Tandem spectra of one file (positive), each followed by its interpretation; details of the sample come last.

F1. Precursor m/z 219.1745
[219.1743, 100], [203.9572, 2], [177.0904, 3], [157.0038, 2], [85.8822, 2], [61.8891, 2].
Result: Best ion formula, uncertain: C15H23O+. This scan alone may not settle the call. Retention 269 s. Collision energy 21.

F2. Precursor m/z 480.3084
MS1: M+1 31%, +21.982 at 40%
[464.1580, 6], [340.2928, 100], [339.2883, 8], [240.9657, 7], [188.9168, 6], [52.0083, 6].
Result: Best ion formula, uncertain: C23H47NO7P+. This scan alone may not settle the call. Retention 273 s. Collision energy 21.

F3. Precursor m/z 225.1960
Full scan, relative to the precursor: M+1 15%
[225.1960, 100] = C13H25N2O+ precursor, [147.9545, 1], [140.8482, 1], [102.1276, 3] = C6H16N+, [100.1120, 6] = C6H14N+, [90.9158, 1], [89.8685, 1], [76.0230, 1].
Result: C13H25N2O+; most likely C13H24N2O as [M+H]+. No structure assigned. Retention 267 s. Collision energy 21.
Candidates for C13H24N2O [M+H]+, with the chance of each: Dicyclohexylurea, O=C(NC1CCCCC1)NC1CCCCC1 (0.45) | none of these (0.55)

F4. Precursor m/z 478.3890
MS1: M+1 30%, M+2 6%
[478.3886, 9] = C29H52NO4+ precursor, [389.1743, 4], [282.2888, 4], [203.0853, 24], [124.1436, 4], [90.8702, 4], [88.1121, 100] = C5H14N+, [71.0856, 5] = C5H11+, [65.0558, 4], [63.0628, 4].
Result: Best ion formula, uncertain: C29H52NO4+. Retention 267 s. Collision energy 21.

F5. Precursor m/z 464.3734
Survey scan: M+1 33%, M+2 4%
[464.3716, 10] = C28H50NO4+ precursor, [335.9275, 3], [300.1833, 3], [74.0964, 100] = C4H12N+.
Result: Best ion formula, uncertain: C28H50NO4+. Retention 270 s. Collision energy 21.

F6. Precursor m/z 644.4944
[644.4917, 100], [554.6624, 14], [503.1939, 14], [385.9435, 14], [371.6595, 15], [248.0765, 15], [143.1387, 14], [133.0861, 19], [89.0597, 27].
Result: Best ion formula, uncertain: C32H70NO11+. Retention 269 s. Collision energy 21.

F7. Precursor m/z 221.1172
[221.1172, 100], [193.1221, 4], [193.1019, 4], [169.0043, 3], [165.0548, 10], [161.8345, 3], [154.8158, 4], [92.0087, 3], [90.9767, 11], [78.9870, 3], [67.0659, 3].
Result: Best ion formula, uncertain: C13H17O3+. This scan alone may not settle the call. Retention 265 s. Collision energy 21.

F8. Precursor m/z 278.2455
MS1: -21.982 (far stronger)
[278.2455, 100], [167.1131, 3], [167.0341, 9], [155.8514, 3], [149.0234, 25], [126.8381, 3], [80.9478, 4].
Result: Best ion formula, uncertain: C16H33NNaO+. This ion alone may not settle the call. Retention 266 s. Collision energy 21.

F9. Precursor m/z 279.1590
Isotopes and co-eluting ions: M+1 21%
[279.1589, 8] = C16H23O4+ precursor, [205.0858, 4] = C12H13O3+, [167.0339, 32] = C8H7O4+, [149.0233, 100] = C8H5O3+, [80.9480, 4], [71.0856, 6] = C5H11+, [57.0700, 8] = C4H9+.
Result: Tentatively MEHP, CCCCC(CC)COC(=O)c1ccccc1C(=O)O (C16H22O4, [M+H]+). Class: Benzene and substituted derivatives. Retention 269 s. Collision energy 21.
Candidates for C16H22O4 [M+H]+, with the chance of each: MEHP, CCCCC(CC)COC(=O)c1ccccc1C(=O)O (0.66) | Octyl hydrogen phthalate, CCCCCCCCOC(=O)c1ccccc1C(=O)O (0.04) | none of these (0.30)

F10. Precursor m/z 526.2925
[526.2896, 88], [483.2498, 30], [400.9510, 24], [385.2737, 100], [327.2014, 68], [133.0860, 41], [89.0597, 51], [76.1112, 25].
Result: Losses from the precursor: C2H8NO4P to 385.2737. Formula: undetermined. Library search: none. The spectrum may be mixed. Retention 267 s. Collision energy 21.

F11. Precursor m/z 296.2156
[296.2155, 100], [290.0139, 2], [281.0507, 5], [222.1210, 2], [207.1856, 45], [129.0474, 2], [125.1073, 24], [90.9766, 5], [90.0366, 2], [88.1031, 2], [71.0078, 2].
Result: Tentative formulas, best first: C16H30N3S+ (score 0.37, explains 46%). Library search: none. Retention 271 s. Collision energy 21.

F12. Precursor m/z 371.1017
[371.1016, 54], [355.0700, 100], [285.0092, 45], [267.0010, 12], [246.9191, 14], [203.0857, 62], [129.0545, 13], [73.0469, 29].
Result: Likely siloxane background ion. Retention 265 s. Collision energy 21.

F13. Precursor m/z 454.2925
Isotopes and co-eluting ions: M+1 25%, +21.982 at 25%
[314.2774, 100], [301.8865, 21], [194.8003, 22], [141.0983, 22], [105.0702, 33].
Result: Composition C21H45NO7P+; not identified further. This scan alone may not settle the call. Retention 271 s. Collision energy 21.

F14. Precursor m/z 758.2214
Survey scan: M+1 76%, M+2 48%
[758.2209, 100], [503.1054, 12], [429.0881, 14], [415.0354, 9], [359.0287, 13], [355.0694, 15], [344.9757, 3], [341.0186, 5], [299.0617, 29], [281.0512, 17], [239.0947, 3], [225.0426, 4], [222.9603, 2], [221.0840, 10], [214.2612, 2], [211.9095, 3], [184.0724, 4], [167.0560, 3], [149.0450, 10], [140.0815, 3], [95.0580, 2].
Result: Formula: undetermined. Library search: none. Retention 272 s. Collision energy 21.

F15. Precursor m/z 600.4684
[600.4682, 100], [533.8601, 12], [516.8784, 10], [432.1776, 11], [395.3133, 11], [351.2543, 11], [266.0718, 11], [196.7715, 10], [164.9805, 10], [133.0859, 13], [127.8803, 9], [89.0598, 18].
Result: Tentatively Polidocanol, CCCCCCCCCCCCOCCOCCOCCOCCOCCOCCOCCOCCOCCO or a related isomer (C30H62O10, [M+NH4]+). Retention 270 s. Collision energy 21.

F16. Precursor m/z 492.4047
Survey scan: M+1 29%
[492.4051, 9] = C30H54NO4+ precursor, [203.0852, 8], [158.9640, 6], [102.1277, 100] = C6H16N+, [85.1012, 4].
Result: Tentatively CCCCCCNC(=O)CCC(C)C1CCC2C3C(O)CC4CC(O)CCC4(C)C3CC(O)C12C or a related isomer (C30H53NO4, [M+H]+). Retention 266 s. Collision energy 21.
Candidates for C30H53NO4 [M+H]+, with the chance of each: CCCCCCNC(=O)CCC(C)C1CCC2C3C(O)CC4CC(O)CCC4(C)C3CC(O)C12C (0.24) | CCCCCCNC(=O)CCC(C)C1CCC2C3C(O)C(O)C4CC(O)CCC4(C)C3CCC12C (in silico) (0.04) | none of these (0.72)

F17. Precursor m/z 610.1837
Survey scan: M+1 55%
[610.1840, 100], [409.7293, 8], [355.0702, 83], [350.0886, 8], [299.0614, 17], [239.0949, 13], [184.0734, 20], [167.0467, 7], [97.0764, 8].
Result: Likely siloxane background ion. Retention 271 s. Collision energy 21.

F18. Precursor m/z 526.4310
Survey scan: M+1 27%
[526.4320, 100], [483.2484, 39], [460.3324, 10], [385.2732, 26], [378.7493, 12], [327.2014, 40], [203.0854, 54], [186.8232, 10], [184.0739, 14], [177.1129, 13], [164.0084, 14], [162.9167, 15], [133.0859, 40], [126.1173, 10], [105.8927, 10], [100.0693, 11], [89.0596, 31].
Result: Best ion formula, uncertain: C27H60NO8+. This scan alone may not settle the call. Retention 273 s. Collision energy 21.

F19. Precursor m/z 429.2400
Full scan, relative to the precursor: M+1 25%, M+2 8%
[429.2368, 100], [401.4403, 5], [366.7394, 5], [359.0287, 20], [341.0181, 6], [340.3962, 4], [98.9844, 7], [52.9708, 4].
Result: Likely siloxane background ion. This scan alone may not settle the call. Retention 272 s. Collision energy 21.

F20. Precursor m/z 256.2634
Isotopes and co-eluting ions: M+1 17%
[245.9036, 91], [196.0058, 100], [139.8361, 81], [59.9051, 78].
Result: Best ion formula, uncertain: C16H34NO+. Some main peaks are unassigned, so the spectrum may be mixed. Retention 268 s. Collision energy 21.

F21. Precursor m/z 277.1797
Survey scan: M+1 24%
[277.1798, 100] = C17H25O3+ precursor, [235.1693, 7] = C15H23O2+, [221.1172, 7] = C13H17O3+, [158.0385, 3], [87.9823, 3], [63.9896, 3], [62.8930, 3].
Result: Best ion formula, uncertain: C17H25O3+. Retention 269 s. Collision energy 21.

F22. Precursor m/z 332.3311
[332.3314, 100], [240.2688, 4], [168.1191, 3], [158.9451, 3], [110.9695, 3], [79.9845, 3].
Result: Tentatively Benzyl-dimethyl-tetradecylammonium, CCCCCCCCCCCCCC[N+](C)(C)Cc1ccccc1 or a related isomer (C23H42N, [M]+). Retention 273 s. Collision energy 21.

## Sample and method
Organism: Homo sapiens; human cytomegalovirus
Acquired on: Thermo Orbitrap Exploris 240
Study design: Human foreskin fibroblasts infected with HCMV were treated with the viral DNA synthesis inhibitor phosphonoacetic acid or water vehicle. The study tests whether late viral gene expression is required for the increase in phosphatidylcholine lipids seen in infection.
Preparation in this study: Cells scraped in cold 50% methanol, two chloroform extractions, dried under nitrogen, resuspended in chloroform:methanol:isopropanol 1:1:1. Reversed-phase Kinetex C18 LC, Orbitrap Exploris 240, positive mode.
Material: cultured primary fibroblast cells
Method: positive mode, reversed phase C18
Dose: 100 ug/mL
Strain: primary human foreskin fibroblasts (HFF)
Time: 72 hours post infection
Treatment: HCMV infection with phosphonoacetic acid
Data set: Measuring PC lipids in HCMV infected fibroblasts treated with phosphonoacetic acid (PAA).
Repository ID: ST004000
